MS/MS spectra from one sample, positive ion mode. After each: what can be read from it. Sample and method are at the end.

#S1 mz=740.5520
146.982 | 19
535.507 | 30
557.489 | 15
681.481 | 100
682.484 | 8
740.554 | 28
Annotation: Tentatively the lipid PC O-32:1 (C40H80NO7P, [M+Na]+). Retention 3298 s.
Peak assignments: m/z 146.982 C2H5NaO4P+; m/z 535.507 C35H67O3+; m/z 557.489 C35H66NaO3+; m/z 681.481 C37H71NaO7P+; m/z 740.554 precursor

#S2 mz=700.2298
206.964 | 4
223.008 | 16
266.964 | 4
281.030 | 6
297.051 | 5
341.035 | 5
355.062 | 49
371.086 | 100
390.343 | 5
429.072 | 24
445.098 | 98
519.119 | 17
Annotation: Reads as siloxane background ion. A better scan would help confirm this. Retention 3302 s.

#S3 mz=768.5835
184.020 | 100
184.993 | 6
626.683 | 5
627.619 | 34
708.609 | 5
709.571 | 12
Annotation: Tentative composition C44H83NO7P+. A better scan would help confirm this. Much of the strong signal is not assigned to this ion. Retention 3301 s.

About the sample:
Organism or sample type: Homo sapiens
MS platform: LTQ Orbitrap Velos
Treatment: MERS-CoV delta4b mutant infection
Material: Calu-3 2B4 cells
Time: 7 hours
Method: lipidomics, positive mode
Title: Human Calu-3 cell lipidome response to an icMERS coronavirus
